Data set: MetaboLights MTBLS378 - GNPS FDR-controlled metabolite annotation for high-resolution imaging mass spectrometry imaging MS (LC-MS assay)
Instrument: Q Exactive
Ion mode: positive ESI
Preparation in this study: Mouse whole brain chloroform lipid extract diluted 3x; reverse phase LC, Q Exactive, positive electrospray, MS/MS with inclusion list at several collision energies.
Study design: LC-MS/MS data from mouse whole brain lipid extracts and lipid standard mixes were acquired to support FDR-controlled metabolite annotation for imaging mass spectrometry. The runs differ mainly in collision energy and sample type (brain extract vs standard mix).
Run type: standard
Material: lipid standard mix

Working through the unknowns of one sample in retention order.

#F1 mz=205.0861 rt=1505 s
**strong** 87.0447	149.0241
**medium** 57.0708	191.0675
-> Likely Monobutyl phthalate, CCCCOC(=O)c1ccccc1C(=O)O (C12H14O4, [M+H-H2O]+).
Assigned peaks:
  57.0708 = C4H9+ from *CCCC
  87.0447 = C4H7O2+ (C8H6O lost)
  149.0241 = C8H5O3+ from *C(=O)c1ccccc1C(=O)O
Candidates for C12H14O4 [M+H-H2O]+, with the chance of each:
  Monobutyl phthalate, CCCCOC(=O)c1ccccc1C(=O)O, p=80%
  none of these, p=20%

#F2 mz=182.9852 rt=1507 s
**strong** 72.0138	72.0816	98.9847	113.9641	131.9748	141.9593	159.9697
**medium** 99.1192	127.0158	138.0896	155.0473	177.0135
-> Likely iron adduct ion: FeC5H7N2O2+.

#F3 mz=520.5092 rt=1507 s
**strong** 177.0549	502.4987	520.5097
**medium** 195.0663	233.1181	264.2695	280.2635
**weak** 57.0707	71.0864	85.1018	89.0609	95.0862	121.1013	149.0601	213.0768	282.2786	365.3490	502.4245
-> Likely formula C34H67NO3 ([M+H-H2O]+, ion C34H66NO2+).
Assigned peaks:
  264.2695 = C18H34N+
  280.2635 = C18H34NO+
  502.4987 = C34H64NO+ (H2O lost)
  520.5097 = precursor

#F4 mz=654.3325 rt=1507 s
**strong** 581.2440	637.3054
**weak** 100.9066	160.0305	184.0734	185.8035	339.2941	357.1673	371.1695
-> [M+NH4]+ of C33H50O8P2; best candidate, uncertain: CC(C)(C)c1ccc(OP2(=O)OCC3(CO2)COP(=O)(Oc2ccc(C(C)(C)C)cc2C(C)(C)C)OC3)c(C(C)(C)C)c1. This scan alone may not settle the call.
Assigned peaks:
  581.2440 = C29H43O8P2+ (C4H11N lost)
  637.3054 = C33H51O8P2+ (NH3 lost)
Candidates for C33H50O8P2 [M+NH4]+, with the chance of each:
  CC(C)(C)c1ccc(OP2(=O)OCC3(CO2)COP(=O)(Oc2ccc(C(C)(C)C)cc2C(C)(C)C)OC3)c(C(C)(C)C)c1, p=57%
  none of these, p=43%

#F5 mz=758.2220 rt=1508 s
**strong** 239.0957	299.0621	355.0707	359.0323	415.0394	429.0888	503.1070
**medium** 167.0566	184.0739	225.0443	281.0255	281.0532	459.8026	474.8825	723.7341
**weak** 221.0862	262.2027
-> Likely siloxane background ion.

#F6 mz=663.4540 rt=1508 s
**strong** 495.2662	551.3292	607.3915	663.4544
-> Likely Tris(2,4-di-tert-butylphenyl)phosphate, CC(C)(C)c1ccc(OP(=O)(Oc2ccc(C(C)(C)C)cc2C(C)(C)C)Oc2ccc(C(C)(C)C)cc2C(C)(C)C)c(C(C)(C)C)c1 (C42H63O4P, [M+H]+). Class: Organic phosphoric acids and derivatives.
Assigned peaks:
  495.2662 = C30H40O4P+ (C12H24 lost)
  551.3292 = C34H48O4P+ (C8H16 lost)
  607.3915 = C38H56O4P+ (C4H8 lost)
  663.4544 = precursor
Candidates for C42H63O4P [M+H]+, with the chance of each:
  Tris(2,4-di-tert-butylphenyl)phosphate, CC(C)(C)c1ccc(OP(=O)(Oc2ccc(C(C)(C)C)cc2C(C)(C)C)Oc2ccc(C(C)(C)C)cc2C(C)(C)C)c(C(C)(C)C)c1, p=78%
  none of these, p=22%

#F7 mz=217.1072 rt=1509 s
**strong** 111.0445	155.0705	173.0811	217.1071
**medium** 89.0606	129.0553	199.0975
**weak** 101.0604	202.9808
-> [M+H]+ of C10H16O5; best candidate, uncertain: Lactone G (AA-DEG), O=C1CCCCC(=O)OCCOCCO1. This scan alone may not settle the call.
Assigned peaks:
  89.0606 = C4H9O2+ (C6H8O3 lost)
  111.0445 = C6H7O2+ (C4H10O3 lost)
  129.0553 = C6H9O3+ (C4H8O2 lost)
  155.0705 = C8H11O3+ (C2H6O2 lost)
  173.0811 = C8H13O4+ (C2H4O lost)
  199.0975 = C10H15O4+ (H2O lost)
  217.1071 = precursor
Candidates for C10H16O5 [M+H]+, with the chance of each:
  Lactone G (AA-DEG), O=C1CCCCC(=O)OCCOCCO1, p=58%
  none of these, p=42%

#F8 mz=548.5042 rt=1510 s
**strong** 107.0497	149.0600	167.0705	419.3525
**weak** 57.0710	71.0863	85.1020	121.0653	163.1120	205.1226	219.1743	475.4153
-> [M+NH4]+ of C35H62O3; probably Irganox 1076, CCCCCCCCCCCCCCCCCCOC(=O)CCc1cc(C(C)(C)C)c(O)c(C(C)(C)C)c1 or a near isomer. Class: Fatty Acyls.
Assigned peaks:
  107.0497 = C7H7O+
  149.0600 = C9H9O2+
  163.1120 = C11H15O+
  167.0705 = C9H11O3+
  205.1226 = C13H17O2+
  419.3525 = C27H47O3+ (C8H19N lost)
  475.4153 = C31H55O3+ (C4H11N lost)
Candidates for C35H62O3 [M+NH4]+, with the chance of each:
  Irganox 1076, CCCCCCCCCCCCCCCCCCOC(=O)CCc1cc(C(C)(C)C)c(O)c(C(C)(C)C)c1, p=73%
  octadecyl 3-(2,3-ditert-butyl-4-hydroxyphenyl)propanoate, CCCCCCCCCCCCCCCCCCOC(=O)CCc1ccc(O)c(C(C)(C)C)c1C(C)(C)C, p=5%
  none of these, p=22%

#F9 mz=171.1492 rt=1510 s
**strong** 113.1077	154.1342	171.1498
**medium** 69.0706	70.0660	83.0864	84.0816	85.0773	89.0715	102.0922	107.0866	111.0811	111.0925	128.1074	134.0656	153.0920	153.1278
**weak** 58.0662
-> Likely formula C9H18N2O ([M+H]+, ion C9H19N2O+).
Assigned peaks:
  58.0662 = C3H8N+ (C6H11NO lost)
  69.0706 = C5H9+ (C4H10N2O lost)
  70.0660 = C4H8N+ (C5H11NO lost)
  83.0864 = C6H11+ (C3H8N2O lost)
  84.0816 = C5H10N+ (C4H9NO lost)
  89.0715 = C3H9N2O+ (C6H10 lost)
  102.0922 = C5H12NO+ (C4H7N lost)
  107.0866 = C8H11+ (CH8N2O lost)
  111.0811 = C7H11O+ (C2H8N2 lost)
  111.0925 = C6H11N2+ (C3H8O lost)
  113.1077 = C6H13N2+ (C3H6O lost)
  128.1074 = C7H14NO+ (C2H5N lost)
  171.1498 = precursor

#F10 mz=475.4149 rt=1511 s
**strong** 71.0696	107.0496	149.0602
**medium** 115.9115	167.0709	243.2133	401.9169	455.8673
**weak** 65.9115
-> [M+H]+ of C31H54O3; a weak lead is octadecyl 3-(3-tert-butyl-4-hydroxyphenyl)propanoate, CCCCCCCCCCCCCCCCCCOC(=O)CCc1ccc(O)c(C(C)(C)C)c1 or something close to it. Class: Fatty Acyls.
Assigned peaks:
  107.0496 = C7H7O+
  149.0602 = C9H9O2+
  167.0709 = C9H11O3+
Candidates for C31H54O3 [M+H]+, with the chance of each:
  octadecyl 3-(3-tert-butyl-4-hydroxyphenyl)propanoate, CCCCCCCCCCCCCCCCCCOC(=O)CCc1ccc(O)c(C(C)(C)C)c1, p=66%
  tetradecyl 3-(3,5-ditert-butyl-4-hydroxyphenyl)propanoate, CCCCCCCCCCCCCCOC(=O)CCc1cc(C(C)(C)C)c(O)c(C(C)(C)C)c1, p=4%
  none of these, p=30%

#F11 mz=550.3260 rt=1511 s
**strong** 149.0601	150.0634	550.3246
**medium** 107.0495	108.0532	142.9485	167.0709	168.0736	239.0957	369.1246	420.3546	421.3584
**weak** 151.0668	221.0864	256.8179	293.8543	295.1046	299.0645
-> Fragments with one fitting formula: 167.0709 C9H11O3+, 107.0495 C7H7O+. No formula scored well. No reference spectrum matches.

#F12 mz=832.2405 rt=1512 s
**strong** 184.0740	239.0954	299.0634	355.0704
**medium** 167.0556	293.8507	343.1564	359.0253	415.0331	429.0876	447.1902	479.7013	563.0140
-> Likely siloxane background ion.

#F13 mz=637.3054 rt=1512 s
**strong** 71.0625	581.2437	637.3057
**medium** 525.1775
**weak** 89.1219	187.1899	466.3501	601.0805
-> Ion formula probably C33H51O8P2+. This ion alone may not settle the call.
Assigned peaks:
  581.2437 = C29H43O8P2+ (C4H8 lost)
  637.3057 = precursor

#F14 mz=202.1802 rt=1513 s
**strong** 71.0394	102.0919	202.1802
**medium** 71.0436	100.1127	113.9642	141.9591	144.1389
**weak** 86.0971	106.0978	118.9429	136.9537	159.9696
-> Likely formula C11H23NO2 ([M+H]+, ion C11H24NO2+).
Assigned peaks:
  86.0971 = C5H12N+ (C6H12O2 lost)
  100.1127 = C6H14N+ (C5H10O2 lost)
  102.0919 = C5H12NO+ (C6H12O lost)
  144.1389 = C8H18NO+ (C3H6O lost)
  202.1802 = precursor

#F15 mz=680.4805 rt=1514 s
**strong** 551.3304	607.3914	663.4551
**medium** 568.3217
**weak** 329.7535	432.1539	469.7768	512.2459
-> [M+NH4]+ of C42H63O4P; best candidate, uncertain: Tris(2,4-di-tert-butylphenyl)phosphate, CC(C)(C)c1ccc(OP(=O)(Oc2ccc(C(C)(C)C)cc2C(C)(C)C)Oc2ccc(C(C)(C)C)cc2C(C)(C)C)c(C(C)(C)C)c1. This scan alone may not settle the call.
Assigned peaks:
  551.3304 = C34H48O4P+ (C8H19N lost)
  607.3914 = C38H56O4P+ (C4H11N lost)
  663.4551 = C42H64O4P+ (NH3 lost)
Candidates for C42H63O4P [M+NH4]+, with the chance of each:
  Tris(2,4-di-tert-butylphenyl)phosphate, CC(C)(C)c1ccc(OP(=O)(Oc2ccc(C(C)(C)C)cc2C(C)(C)C)Oc2ccc(C(C)(C)C)cc2C(C)(C)C)c(C(C)(C)C)c1, p=69%
  none of these, p=31%

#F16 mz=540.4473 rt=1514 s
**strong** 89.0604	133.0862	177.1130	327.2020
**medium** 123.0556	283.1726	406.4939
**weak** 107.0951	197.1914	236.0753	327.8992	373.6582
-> [M+NH4]+ of C28H58O8; a weak lead is CCCCCCCCCCCCCCOCCOCCOCCOCCOCCOCCOCCO or something close to it. Class: Organooxygen compounds.
Assigned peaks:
  197.1914 = C13H25O+
  327.2020 = C14H31O8+
Candidates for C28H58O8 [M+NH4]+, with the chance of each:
  CCCCCCCCCCCCCCOCCOCCOCCOCCOCCOCCOCCO, p=58%
  none of these, p=42%

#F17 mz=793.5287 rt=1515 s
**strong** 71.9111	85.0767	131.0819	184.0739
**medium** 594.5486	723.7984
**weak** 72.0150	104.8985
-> Fragments with one fitting formula: 131.0819 C5H11N2O2+, 85.0767 C4H9N2+. No formula scored well. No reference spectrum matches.

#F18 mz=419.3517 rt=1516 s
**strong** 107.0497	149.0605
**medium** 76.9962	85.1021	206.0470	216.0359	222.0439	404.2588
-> [M+H]+ of C27H46O3; a weak lead is octadecyl 3-(4-hydroxyphenyl)propanoate, CCCCCCCCCCCCCCCCCCOC(=O)CCc1ccc(O)cc1 or something close to it.
Assigned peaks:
  85.1021 = C6H13+
  107.0497 = C7H7O+
  149.0605 = C9H9O2+
Candidates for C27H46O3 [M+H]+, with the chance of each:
  octadecyl 3-(4-hydroxyphenyl)propanoate, CCCCCCCCCCCCCCCCCCOC(=O)CCc1ccc(O)cc1, p=41%
  none of these, p=59%

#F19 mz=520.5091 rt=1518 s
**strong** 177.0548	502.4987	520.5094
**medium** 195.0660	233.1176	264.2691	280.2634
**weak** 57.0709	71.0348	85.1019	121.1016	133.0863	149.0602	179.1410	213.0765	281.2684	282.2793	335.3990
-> Ion formula probably C34H66NO2+. This ion alone may not settle the call.
Assigned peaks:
  57.0709 = C4H9+
  264.2691 = C18H34N+
  280.2634 = C18H34NO+
  502.4987 = C34H64NO+ (H2O lost)
  520.5094 = precursor

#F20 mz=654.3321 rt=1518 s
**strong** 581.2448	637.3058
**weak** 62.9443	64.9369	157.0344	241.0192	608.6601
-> [M+NH4]+ of C33H50O8P2; best candidate, uncertain: CC(C)(C)c1ccc(OP2(=O)OCC3(CO2)COP(=O)(Oc2ccc(C(C)(C)C)cc2C(C)(C)C)OC3)c(C(C)(C)C)c1. This scan alone may not settle the call.
Assigned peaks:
  581.2448 = C29H43O8P2+ (C4H11N lost)
  637.3058 = C33H51O8P2+ (NH3 lost)
Candidates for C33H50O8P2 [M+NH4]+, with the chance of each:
  CC(C)(C)c1ccc(OP2(=O)OCC3(CO2)COP(=O)(Oc2ccc(C(C)(C)C)cc2C(C)(C)C)OC3)c(C(C)(C)C)c1, p=57%
  none of these, p=43%

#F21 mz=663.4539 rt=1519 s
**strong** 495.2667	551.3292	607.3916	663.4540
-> Likely Tris(2,4-di-tert-butylphenyl)phosphate, CC(C)(C)c1ccc(OP(=O)(Oc2ccc(C(C)(C)C)cc2C(C)(C)C)Oc2ccc(C(C)(C)C)cc2C(C)(C)C)c(C(C)(C)C)c1 (C42H63O4P, [M+H]+). Class: Organic phosphoric acids and derivatives.
Assigned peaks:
  495.2667 = C30H40O4P+ (C12H24 lost)
  551.3292 = C34H48O4P+ (C8H16 lost)
  607.3916 = C38H56O4P+ (C4H8 lost)
  663.4540 = precursor
Candidates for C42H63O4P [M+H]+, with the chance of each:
  Tris(2,4-di-tert-butylphenyl)phosphate, CC(C)(C)c1ccc(OP(=O)(Oc2ccc(C(C)(C)C)cc2C(C)(C)C)Oc2ccc(C(C)(C)C)cc2C(C)(C)C)c(C(C)(C)C)c1, p=78%
  none of these, p=22%

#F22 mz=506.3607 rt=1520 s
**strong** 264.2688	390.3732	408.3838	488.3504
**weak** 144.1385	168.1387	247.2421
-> Likely the lipid CerP 26:1;O2 (C26H52NO6P, [M+H]+).
Assigned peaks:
  264.2688 = C18H34N+
  408.3838 = C26H50NO2+ (H3PO4 lost)
  488.3504 = C26H51NO5P+ (H2O lost)

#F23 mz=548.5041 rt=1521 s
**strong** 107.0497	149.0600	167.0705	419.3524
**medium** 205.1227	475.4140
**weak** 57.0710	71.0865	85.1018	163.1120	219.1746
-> [M+NH4]+ of C35H62O3; probably Irganox 1076, CCCCCCCCCCCCCCCCCCOC(=O)CCc1cc(C(C)(C)C)c(O)c(C(C)(C)C)c1 or a near isomer. Class: Fatty Acyls.
Assigned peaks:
  107.0497 = C7H7O+
  149.0600 = C9H9O2+
  163.1120 = C11H15O+
  167.0705 = C9H11O3+
  205.1227 = C13H17O2+
  419.3524 = C27H47O3+ (C8H19N lost)
  475.4140 = C31H55O3+ (C4H11N lost)
Candidates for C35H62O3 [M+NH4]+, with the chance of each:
  Irganox 1076, CCCCCCCCCCCCCCCCCCOC(=O)CCc1cc(C(C)(C)C)c(O)c(C(C)(C)C)c1, p=73%
  octadecyl 3-(2,3-ditert-butyl-4-hydroxyphenyl)propanoate, CCCCCCCCCCCCCCCCCCOC(=O)CCc1ccc(O)c(C(C)(C)C)c1C(C)(C)C, p=5%
  none of these, p=22%

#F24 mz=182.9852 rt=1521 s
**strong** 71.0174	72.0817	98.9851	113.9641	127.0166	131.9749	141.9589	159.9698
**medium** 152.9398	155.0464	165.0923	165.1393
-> Likely iron adduct ion: FeC5H7N2O2+. This scan alone may not settle the call.

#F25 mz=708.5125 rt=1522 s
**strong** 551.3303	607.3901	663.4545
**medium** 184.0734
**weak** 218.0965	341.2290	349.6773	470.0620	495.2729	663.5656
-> Mass differences fit C2H7N to 663.4545. Formula candidates: C44H71NO4P+, score 0.11. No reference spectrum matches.
